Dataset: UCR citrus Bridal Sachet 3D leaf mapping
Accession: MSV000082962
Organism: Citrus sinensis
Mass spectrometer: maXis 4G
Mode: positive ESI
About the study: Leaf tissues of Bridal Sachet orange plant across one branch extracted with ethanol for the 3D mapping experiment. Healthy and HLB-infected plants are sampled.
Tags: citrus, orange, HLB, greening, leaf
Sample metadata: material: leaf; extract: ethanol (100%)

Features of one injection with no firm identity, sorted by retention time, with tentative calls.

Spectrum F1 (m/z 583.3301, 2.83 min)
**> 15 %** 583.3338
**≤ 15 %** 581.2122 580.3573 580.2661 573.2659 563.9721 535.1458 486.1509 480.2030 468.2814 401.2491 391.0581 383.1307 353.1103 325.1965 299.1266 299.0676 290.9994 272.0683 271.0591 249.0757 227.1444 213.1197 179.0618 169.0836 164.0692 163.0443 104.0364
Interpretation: Composition C25H52NaO13+; not identified further. This ion alone may not settle the call.

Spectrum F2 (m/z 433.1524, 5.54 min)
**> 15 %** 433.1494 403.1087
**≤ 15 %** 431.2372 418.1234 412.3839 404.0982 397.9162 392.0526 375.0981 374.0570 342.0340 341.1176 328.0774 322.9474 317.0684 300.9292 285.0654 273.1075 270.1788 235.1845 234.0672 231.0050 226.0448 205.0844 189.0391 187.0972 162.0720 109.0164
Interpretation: Composition C22H25O9+; not identified further. A better scan would help confirm this.

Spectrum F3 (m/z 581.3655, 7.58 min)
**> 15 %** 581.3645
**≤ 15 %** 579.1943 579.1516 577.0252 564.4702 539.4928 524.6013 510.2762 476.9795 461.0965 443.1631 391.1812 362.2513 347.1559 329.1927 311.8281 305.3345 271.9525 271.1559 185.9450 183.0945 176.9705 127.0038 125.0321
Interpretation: Composition C30H54NaO9+; not identified further. This ion alone may not settle the call.

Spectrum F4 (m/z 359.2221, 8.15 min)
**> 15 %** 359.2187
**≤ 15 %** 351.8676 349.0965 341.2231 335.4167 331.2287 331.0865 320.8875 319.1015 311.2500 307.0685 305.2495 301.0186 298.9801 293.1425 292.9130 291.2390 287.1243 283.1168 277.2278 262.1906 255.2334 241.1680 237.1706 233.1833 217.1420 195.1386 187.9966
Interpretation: Tentative composition C20H32NaO4+. A better scan would help confirm this.

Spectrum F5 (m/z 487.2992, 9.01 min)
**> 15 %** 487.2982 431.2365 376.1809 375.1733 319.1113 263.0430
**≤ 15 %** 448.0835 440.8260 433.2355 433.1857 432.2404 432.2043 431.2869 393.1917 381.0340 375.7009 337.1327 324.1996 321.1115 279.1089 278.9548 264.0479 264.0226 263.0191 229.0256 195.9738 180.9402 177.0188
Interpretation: Tentatively CC(C)(C)c1cc2c(c(C(C)(C)C)c1)OP(=O)(O)Oc1c(cc(C(C)(C)C)cc1C(C)(C)C)C2 (C29H43O4P, [M+H]+). Likely class: Organic phosphoric acids and derivatives.
Peak assignments: 319.1113: C17H20O4P+; 375.1733: C21H28O4P+; 431.2365: C25H36O4P+; 487.2982: C29H44O4P+ precursor
Chance of each structure for C29H43O4P [M+H]+: CC(C)(C)c1cc2c(c(C(C)(C)C)c1)OP(=O)(O)Oc1c(cc(C(C)(C)C)cc1C(C)(C)C)C2, p=0.54; COP1(=O)Oc2c(cc(C(C)(C)C)cc2C(C)(C)C)-c2cc(C(C)(C)C)cc(C(C)(C)C)c2O1, p=0.03; CC(C)(C)c1cc(C(C)(C)C)c2cc1Cc1cc(c(C(C)(C)C)cc1C(C)(C)C)OP(=O)(O)O2, p=0.03; other, p=0.40
